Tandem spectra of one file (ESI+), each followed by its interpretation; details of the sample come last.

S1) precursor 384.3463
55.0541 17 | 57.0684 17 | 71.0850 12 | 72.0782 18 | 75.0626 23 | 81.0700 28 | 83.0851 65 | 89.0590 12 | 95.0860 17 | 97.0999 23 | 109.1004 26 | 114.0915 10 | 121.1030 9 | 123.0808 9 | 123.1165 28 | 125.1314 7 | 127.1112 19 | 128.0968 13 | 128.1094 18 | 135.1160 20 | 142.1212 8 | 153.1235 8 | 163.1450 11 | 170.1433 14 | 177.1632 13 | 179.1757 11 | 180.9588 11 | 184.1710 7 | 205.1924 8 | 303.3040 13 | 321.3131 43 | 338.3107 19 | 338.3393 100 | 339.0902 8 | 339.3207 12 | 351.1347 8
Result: Tentative composition C23H46NO3+. This scan alone may not settle the call. It comes off at 4.0 min.

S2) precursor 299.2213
43.0548 29 (C3H7+) | 55.0539 20 (C4H7+) | 57.0711 100 | 71.0862 24 (C5H11+) | 81.0697 92 (C6H9+) | 109.0656 88 (C7H9O+) | 110.0662 10 | 127.0763 55 (C7H11O2+) | 135.1190 4 | 155.0701 61 (C8H11O3+) | 166.9483 3 | 217.1574 8 (C15H21O+ (C2H10O3 lost)) | 242.1214 8
Result: Ion C17H31O4+, likely [M+H]+ of C17H30O4; structure open. It comes off at 3.4 min.
Candidates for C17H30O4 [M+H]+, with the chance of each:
2-(7-methyloctoxycarbonyl)cyclohexane-1-carboxylic acid, CC(C)CCCCCCOC(=O)C1CCCCC1C(=O)O (in silico) 0.07
Mono-isononyl-cyclohexane-1,2-dicarboxylate, CCCCC(C)CCCOC(=O)C1CCCCC1C(=O)O 0.05
none of these 0.88

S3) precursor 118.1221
44.0499 76 (C2H6N+ (C4H10O lost)) | 45.0343 64 (C2H5O+ (C4H11N lost)) | 46.0658 14 (C2H8N+ (C4H8O lost)) | 56.0498 6 (C3H6N+ (C3H10O lost)) | 58.0657 62 (C3H8N+ (C3H8O lost)) | 58.0876 4 | 59.0733 100 | 72.0808 30 (C4H10N+ (C2H6O lost)) | 74.0605 3 | 86.0965 6 (C5H12N+ (CH4O lost)) | 100.1123 46 (C6H14N+ (H2O lost)) | 118.1224 51 (precursor)
Result: Likely N,N-Diethylethanolamine, CCN(CC)CCO (C6H15NO, [M+H]+). Likely class: Organonitrogen compounds. It comes off at 3.9 min.
Candidates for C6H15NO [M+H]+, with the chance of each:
N,N-Diethylethanolamine, CCN(CC)CCO 0.80
none of these 0.20

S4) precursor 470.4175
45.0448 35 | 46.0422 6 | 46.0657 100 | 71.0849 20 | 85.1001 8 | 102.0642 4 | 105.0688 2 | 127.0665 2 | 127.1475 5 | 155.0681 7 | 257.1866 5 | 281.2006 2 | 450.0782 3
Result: Fragments with one fitting formula: 127.1475 C9H19+, 71.0849 C5H11+, 46.0657 C2H8N+. It comes off at 3.8 min.

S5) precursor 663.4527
408.8876 3 | 468.9014 4 | 495.2634 22 (C30H40O4P+) | 522.9398 4 | 551.3286 61 (C34H48O4P+) | 552.3251 3 | 607.3023 5 | 607.3911 100 (C38H56O4P+ (C4H8 lost)) | 626.8841 5 | 663.4529 63 (precursor)
Result: Likely Tris(2,4-di-tert-butylphenyl)phosphate, CC(C)(C)c1ccc(OP(=O)(Oc2ccc(C(C)(C)C)cc2C(C)(C)C)Oc2ccc(C(C)(C)C)cc2C(C)(C)C)c(C(C)(C)C)c1 (C42H63O4P, [M+H]+). Likely class: Organic phosphoric acids and derivatives. It comes off at 3.3 min.
Candidates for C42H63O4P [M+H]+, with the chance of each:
Tris(2,4-di-tert-butylphenyl)phosphate, CC(C)(C)c1ccc(OP(=O)(Oc2ccc(C(C)(C)C)cc2C(C)(C)C)Oc2ccc(C(C)(C)C)cc2C(C)(C)C)c(C(C)(C)C)c1 0.76
none of these 0.24

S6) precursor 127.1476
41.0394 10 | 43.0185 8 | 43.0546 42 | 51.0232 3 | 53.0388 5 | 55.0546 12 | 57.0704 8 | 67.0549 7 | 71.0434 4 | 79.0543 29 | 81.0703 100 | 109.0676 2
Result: Composition C9H19+; not identified further. Much of the strong signal is not assigned to this ion. It comes off at 4.4 min.

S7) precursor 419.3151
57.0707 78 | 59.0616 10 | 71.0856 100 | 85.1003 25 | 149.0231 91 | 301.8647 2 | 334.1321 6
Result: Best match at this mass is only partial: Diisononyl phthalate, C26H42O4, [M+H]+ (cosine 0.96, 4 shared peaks). Tentative formulas, best first: C26H43O4+ (74% of fragment height). The first would be C26H42O4 as [M+H]+. Assuming C26H43O4+: fragment formulas: 149.0231 C8H5O3+, 85.1003 C6H13+, 71.0856 C5H11+, 57.0707 C4H9+. It comes off at 4.0 min.

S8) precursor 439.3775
43.0548 16 (C3H7+) | 57.0720 21 | 59.0552 9 | 67.0153 5 | 67.0263 2 | 70.0739 10 | 71.0860 68 (C5H11+) | 81.0697 20 (C6H9+) | 85.1010 100 (C6H13+) | 127.0752 27 (C7H11O2+) | 155.0703 76 (C8H11O3+) | 181.1183 4 | 229.0464 10 | 245.2219 4 | 251.7471 3 | 309.1050 3 | 323.1630 3 | 354.1527 4 | 371.1487 8 | 421.2314 5
Result: [M+H]+ of C27H50O4; a weak lead is CC(C)CCCCCCCCOC(=O)C1CCCCC1C(=O)OCCCCCC(C)C or something close to it. Likely class: Fatty Acyls. It comes off at 3.4 min.
Candidates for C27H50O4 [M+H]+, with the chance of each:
CC(C)CCCCCCCOC(=O)C1CCCCC1C(=O)OCCCCCCC(C)C (in silico) 0.10
CC(C)CCCCCCCCOC(=O)C1CCCCC1C(=O)OCCCCCC(C)C 0.08
CC(C)CCCCCCCCCOC(=O)C1CCCCC1C(=O)OCCCCC(C)C 0.07
CC(C)CCCCCCCCCCOC(=O)C1CCCCC1C(=O)OCCCC(C)C 0.05
CCCCCCCOC(=O)C1CCCCC1C(=O)OCCCCCCCCCC(C)C 0.03
none of these 0.67

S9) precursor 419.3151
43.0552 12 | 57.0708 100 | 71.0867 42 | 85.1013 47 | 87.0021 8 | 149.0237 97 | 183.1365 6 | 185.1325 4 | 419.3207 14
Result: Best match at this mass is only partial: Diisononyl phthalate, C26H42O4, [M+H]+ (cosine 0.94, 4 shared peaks). Tentative formulas, best first: C26H43O4+ (88% of fragment height). The first would be C26H42O4 as [M+H]+. Assuming C26H43O4+: assigned ions: 185.1325 C14H17+, 149.0237 C8H5O3+, 85.1013 C6H13+, 71.0867 C5H11+, 57.0708 C4H9+, 43.0552 C3H7+. It comes off at 3.4 min.

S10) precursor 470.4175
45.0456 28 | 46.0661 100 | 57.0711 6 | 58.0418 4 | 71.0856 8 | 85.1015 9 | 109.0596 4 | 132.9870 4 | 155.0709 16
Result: Tentative formulas, best first: C28H56NO4+ (63% of fragment height). Fragments with one fitting formula: 155.0709 C8H11O3+, 85.1015 C6H13+, 71.0856 C5H11+, 46.0661 C2H8N+. It comes off at 3.3 min.

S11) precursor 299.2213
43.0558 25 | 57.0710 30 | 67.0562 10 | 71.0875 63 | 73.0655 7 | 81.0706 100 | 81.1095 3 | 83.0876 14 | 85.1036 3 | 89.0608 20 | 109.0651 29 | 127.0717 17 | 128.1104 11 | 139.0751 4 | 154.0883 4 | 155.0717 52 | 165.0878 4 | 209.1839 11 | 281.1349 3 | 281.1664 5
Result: Tentative composition C17H31O4+. The call may need more than this one scan. It comes off at 4.0 min.

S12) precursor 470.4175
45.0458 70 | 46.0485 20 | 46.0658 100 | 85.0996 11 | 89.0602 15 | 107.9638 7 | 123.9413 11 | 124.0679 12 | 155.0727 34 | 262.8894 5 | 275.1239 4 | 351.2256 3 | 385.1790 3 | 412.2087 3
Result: Fragments with one fitting formula: 89.0602 C4H9O2+, 46.0658 C2H8N+. It comes off at 4.4 min.

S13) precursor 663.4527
57.0342 12 (C3H5O+) | 67.0543 6 (C5H7+) | 245.9818 3 | 318.2480 4 | 383.1400 4 (C22H24O4P+) | 439.2013 5 (C26H32O4P+) | 493.9019 3 | 495.2669 47 (C30H40O4P+) | 551.2612 4 | 551.3264 46 (C34H48O4P+) | 552.4152 2 | 607.3909 100 (C38H56O4P+ (C4H8 lost)) | 607.7241 3 | 608.3769 4 | 663.4522 99 (precursor)
Result: Likely Tris(2,4-di-tert-butylphenyl)phosphate, CC(C)(C)c1ccc(OP(=O)(Oc2ccc(C(C)(C)C)cc2C(C)(C)C)Oc2ccc(C(C)(C)C)cc2C(C)(C)C)c(C(C)(C)C)c1 (C42H63O4P, [M+H]+). Likely class: Organic phosphoric acids and derivatives. It comes off at 3.9 min.
Candidates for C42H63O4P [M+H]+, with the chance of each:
Tris(2,4-di-tert-butylphenyl)phosphate, CC(C)(C)c1ccc(OP(=O)(Oc2ccc(C(C)(C)C)cc2C(C)(C)C)Oc2ccc(C(C)(C)C)cc2C(C)(C)C)c(C(C)(C)C)c1 0.76
tris(3,5-ditert-butylphenyl) phosphate, CC(C)(C)c1cc(OP(=O)(Oc2cc(C(C)(C)C)cc(C(C)(C)C)c2)Oc2cc(C(C)(C)C)cc(C(C)(C)C)c2)cc(C(C)(C)C)c1 0.04
none of these 0.20

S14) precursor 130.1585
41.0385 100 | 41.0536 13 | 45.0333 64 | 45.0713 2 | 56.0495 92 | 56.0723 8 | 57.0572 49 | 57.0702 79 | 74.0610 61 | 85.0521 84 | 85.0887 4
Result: Composition C8H20N+; not identified further. It comes off at 4.5 min.

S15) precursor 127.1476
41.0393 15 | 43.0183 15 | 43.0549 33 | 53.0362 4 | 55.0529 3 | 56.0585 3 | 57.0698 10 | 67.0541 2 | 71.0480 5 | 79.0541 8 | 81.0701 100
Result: Composition C9H19+; not identified further. Much of the strong signal is not assigned to this ion. It comes off at 3.8 min.

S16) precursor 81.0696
41.0389 100 (C3H5+ (C3H4 lost)) | 41.0680 3 | 51.0257 4 | 53.0388 46 (C4H5+ (C2H4 lost)) | 55.0546 22 (C4H7+ (C2H2 lost)) | 65.0390 8 (C5H5+ (CH4 lost)) | 66.0461 9 | 77.0387 53 | 79.0539 60 | 81.0700 53 (precursor)
Result: Tentative composition C6H9+. May be an in-source fragment. It comes off at 3.5 min.

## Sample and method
Source: Homo sapiens
Instrument: 6545 Q-TOF LC/MS
Sample metadata: a blank or control run
Project: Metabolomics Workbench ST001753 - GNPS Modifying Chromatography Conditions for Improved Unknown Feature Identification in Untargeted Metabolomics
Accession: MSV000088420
